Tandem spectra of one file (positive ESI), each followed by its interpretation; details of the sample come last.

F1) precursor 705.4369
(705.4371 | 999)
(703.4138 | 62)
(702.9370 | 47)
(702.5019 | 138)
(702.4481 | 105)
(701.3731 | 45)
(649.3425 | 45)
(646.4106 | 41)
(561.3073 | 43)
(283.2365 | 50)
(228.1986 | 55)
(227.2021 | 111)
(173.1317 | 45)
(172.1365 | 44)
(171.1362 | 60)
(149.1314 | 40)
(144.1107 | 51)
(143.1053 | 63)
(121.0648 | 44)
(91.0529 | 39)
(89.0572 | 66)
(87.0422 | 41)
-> Best ion formula, uncertain: C36H65O13+. This scan alone may not settle the call. RT 391 s.

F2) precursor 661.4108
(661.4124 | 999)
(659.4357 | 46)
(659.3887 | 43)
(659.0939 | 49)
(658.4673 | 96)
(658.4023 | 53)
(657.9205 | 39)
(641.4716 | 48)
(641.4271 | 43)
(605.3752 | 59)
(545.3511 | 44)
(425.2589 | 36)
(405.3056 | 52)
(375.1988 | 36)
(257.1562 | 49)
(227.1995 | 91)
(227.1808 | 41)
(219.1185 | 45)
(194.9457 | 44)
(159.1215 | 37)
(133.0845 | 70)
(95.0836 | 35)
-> Best ion formula, uncertain: C34H61O12+. This scan alone may not settle the call. RT 393 s.

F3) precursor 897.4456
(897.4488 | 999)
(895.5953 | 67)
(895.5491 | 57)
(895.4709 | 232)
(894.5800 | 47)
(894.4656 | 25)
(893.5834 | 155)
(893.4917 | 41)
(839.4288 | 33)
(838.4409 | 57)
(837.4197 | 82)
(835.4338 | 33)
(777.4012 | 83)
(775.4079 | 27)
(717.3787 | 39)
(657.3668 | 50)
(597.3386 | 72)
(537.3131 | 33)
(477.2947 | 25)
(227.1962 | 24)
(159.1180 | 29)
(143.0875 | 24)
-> Best ion formula, uncertain: C43H70NaO18+. Another ion of the same compound would help confirm this. RT 391 s.

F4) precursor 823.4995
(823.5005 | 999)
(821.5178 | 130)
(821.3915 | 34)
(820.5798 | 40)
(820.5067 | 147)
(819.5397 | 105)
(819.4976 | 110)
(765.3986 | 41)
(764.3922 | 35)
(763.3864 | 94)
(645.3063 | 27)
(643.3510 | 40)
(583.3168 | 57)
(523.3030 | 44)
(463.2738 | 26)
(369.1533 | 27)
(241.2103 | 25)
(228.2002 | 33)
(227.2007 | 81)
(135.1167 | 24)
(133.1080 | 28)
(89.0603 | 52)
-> Best ion formula, uncertain: C39H76NaO16+. Another ion of the same compound would help confirm this. RT 392 s.

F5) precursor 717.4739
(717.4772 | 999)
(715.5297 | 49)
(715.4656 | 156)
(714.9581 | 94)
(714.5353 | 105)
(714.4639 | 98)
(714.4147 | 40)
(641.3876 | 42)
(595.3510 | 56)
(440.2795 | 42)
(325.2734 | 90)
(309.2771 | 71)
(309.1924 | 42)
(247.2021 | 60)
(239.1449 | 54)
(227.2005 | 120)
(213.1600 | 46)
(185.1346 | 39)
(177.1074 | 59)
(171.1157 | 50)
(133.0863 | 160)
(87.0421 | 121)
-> Best ion formula, uncertain: C38H69O12+. This scan alone may not settle the call. RT 388 s.

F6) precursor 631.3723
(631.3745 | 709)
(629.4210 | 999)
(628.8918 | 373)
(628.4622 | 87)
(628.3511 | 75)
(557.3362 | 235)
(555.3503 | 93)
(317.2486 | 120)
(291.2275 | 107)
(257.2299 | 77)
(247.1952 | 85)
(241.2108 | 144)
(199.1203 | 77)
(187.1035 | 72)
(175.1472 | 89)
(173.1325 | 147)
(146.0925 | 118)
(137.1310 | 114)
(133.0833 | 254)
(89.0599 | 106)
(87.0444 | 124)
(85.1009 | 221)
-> Low-mass fragments fit 173.1325 C13H17+, 89.0599 C4H9O2+, 87.0444 C4H7O2+, 85.1009 C6H13+. RT 391 s.

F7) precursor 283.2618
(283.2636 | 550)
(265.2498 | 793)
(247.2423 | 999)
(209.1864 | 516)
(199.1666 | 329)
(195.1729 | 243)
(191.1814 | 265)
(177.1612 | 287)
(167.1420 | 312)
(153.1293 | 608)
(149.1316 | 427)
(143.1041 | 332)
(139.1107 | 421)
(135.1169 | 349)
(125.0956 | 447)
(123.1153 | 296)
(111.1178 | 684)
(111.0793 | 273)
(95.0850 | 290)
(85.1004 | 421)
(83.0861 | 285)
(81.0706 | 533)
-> The ion is C18H35O2+. RT 386 s.

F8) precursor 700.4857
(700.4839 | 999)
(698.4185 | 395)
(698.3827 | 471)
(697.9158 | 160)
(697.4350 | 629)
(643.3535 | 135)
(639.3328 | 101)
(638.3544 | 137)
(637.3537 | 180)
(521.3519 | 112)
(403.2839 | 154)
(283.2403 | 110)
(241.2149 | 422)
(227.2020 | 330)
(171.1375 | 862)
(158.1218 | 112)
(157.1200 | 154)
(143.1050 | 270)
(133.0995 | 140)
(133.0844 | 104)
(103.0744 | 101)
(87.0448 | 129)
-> Best ion formula, uncertain: C34H70NO13+. This scan alone may not settle the call. RT 391 s.

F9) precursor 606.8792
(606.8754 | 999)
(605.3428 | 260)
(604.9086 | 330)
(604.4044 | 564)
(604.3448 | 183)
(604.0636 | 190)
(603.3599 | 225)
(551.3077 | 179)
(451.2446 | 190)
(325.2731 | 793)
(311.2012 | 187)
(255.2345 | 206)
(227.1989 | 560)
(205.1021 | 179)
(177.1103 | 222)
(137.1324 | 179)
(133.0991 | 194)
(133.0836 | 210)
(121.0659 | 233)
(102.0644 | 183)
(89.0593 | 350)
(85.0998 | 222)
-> Low-mass fragments fit 137.1324 C10H17+, 89.0593 C4H9O2+. Possible markers: 89.0593 (polyethylene glycol unit). RT 392 s.

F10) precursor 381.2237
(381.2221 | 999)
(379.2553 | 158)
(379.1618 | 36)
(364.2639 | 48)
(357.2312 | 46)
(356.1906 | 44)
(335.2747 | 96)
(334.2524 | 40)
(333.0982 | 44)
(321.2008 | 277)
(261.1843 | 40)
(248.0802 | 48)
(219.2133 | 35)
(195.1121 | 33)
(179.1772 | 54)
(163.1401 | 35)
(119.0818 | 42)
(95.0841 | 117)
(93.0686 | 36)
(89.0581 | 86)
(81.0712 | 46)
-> The ion is C19H34NaO6+. This scan alone may not settle the call. RT 388 s.

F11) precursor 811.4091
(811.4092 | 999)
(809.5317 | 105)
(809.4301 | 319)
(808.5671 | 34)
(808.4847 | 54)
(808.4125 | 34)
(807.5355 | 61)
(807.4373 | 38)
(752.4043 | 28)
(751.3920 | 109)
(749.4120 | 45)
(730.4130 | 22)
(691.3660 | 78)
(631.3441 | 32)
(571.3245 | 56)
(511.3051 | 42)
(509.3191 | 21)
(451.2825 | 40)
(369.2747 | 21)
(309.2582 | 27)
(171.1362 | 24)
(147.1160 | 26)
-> Best ion formula, uncertain: C41H63O16+. This scan alone may not settle the call. RT 388 s.

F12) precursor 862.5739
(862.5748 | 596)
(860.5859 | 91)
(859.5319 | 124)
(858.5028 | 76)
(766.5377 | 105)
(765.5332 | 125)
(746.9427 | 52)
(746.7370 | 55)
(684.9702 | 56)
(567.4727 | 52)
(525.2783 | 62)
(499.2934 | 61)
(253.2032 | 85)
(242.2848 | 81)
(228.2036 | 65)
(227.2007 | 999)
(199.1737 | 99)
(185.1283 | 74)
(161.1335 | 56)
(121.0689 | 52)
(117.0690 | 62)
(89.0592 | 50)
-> Low-mass fragments fit 117.0690 C9H9+, 89.0592 C4H9O2+. RT 392 s.

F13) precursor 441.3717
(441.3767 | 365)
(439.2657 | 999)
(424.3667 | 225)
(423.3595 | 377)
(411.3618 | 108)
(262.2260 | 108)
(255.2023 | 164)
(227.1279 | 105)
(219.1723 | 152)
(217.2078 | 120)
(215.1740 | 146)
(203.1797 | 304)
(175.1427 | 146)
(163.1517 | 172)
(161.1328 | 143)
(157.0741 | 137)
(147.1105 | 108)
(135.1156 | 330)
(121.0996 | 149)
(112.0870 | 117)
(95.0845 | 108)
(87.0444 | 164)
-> The ion is C30H49O2+. RT 392 s.

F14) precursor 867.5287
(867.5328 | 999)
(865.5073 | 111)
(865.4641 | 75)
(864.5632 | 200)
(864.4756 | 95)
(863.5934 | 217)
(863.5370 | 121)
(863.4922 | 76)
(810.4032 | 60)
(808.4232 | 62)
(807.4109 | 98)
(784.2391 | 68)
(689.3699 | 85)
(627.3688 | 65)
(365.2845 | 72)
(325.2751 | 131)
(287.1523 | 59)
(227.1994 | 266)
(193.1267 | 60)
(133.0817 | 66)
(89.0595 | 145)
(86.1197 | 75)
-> Low-mass fragments fit 89.0595 C4H9O2+. Possible markers: 89.0595 (polyethylene glycol unit). RT 393 s.

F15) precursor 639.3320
(639.3366 | 999) precursor
(637.3582 | 219)
(637.3047 | 50)
(580.3127 | 74)
(579.3156 | 226)
(577.3312 | 80) C30H50NaO9+ (CH2O3 lost)
(520.3022 | 31)
(519.2947 | 116)
(460.2727 | 50)
(459.2729 | 56) C25H40NaO6+
(399.2486 | 49) C23H36NaO4+
(317.2519 | 30)
(291.2358 | 40)
(257.2224 | 42)
(187.1481 | 40) C14H19+
(177.1177 | 36)
(171.1421 | 46)
(159.1147 | 34)
(149.1288 | 31)
(133.0876 | 45)
(119.0844 | 32) C9H11+
(117.0688 | 45) C9H9+
-> Best ion formula, uncertain: C31H52NaO12+. This scan alone may not settle the call. RT 391 s.

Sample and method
Organism: Homo sapiens
Instrument: maXis
Study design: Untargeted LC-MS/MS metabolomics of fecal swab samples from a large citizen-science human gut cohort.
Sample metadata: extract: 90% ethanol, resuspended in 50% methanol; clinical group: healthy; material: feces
Study: AmericanGut3K dataset
Keywords: Fecal
